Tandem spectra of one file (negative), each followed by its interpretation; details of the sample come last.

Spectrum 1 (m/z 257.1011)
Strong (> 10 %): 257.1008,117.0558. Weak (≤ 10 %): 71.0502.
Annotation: No annotation. RT 4.1 min. Collision energy 30.

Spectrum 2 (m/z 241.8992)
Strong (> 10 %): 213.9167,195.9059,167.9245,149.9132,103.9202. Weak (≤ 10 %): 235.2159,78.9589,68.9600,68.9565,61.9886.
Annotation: Likely inorganic or metal-containing ion. RT 2.9 min. Collision energy 30.

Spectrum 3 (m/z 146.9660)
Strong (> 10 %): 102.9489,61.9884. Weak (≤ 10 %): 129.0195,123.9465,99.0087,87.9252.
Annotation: No confident match or formula. The spectrum may be mixed. RT 2.7 min. Collision energy 30.

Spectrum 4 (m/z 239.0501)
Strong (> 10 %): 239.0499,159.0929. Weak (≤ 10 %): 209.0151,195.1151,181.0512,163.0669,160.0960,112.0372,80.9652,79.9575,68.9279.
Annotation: Mass differences fit SO3 to 159.0929. Formula candidates: C10H11N2O3S- (58% of fragment height). The first would be C10H12N2O3S as [M-H]-. Assuming C10H11N2O3S-: fragment formulas: 159.0929 C10H11N2-, 80.9652 HO3S-. RT 4.5 min. Collision energy 30.

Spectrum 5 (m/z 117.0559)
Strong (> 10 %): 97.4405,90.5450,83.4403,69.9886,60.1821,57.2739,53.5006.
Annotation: Best ion formula, uncertain: C5H9O3-. May be an in-source fragment. Much of the strong signal is not assigned to this ion. The spectrum may be mixed. RT 4.7 min. Collision energy 30.

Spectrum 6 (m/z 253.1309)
Strong (> 10 %): 210.1247 [C10H16N3O2- (loss of HNCO)]. Weak (≤ 10 %): 253.1303 [precursor],211.1295.
Annotation: Ion C11H17N4O3-, likely [M-H]- of C11H18N4O3; structure open. RT 2.7 min. Collision energy 30.

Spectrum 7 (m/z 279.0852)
Strong (> 10 %): 160.0265,134.0474 [C5H4N5- (loss of C5H7NO4)],100.0040 [C3H2NO3- (loss of C7H9N5O)]. Weak (≤ 10 %): 279.0837 [precursor],144.0306,118.0511 [C4H8NO3- (loss of C6H3N5O)].
Annotation: Tentatively 3-hydroxy-2-(7H-purin-6-ylcarbamoylamino)butanoic acid, CC(O)C(NC(=O)Nc1ncnc2nc[nH]c12)C(=O)O (C10H12N6O4, [M-H]-). Class: Carboxylic acids and derivatives. RT 4.3 min. Collision energy 30.
Possible structures for C10H12N6O4 [M-H]- (probability): 3-hydroxy-2-(7H-purin-6-ylcarbamoylamino)butanoic acid, CC(O)C(NC(=O)Nc1ncnc2nc[nH]c12)C(=O)O: 53% | CC(O)C(NC(=O)Nc1ncnc2[nH]ncc12)C(=O)O: 5% | not listed: 42%

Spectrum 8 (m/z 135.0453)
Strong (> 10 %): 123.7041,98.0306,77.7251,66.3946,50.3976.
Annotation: Ion formula C8H7O2-; adduct and structure open. A better scan would help confirm this. Much of the strong signal is not assigned to this ion. RT 4.6 min. Collision energy 30.

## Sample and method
Mass spectrometer: Thermo Scientific Q Exactive Plus
Repository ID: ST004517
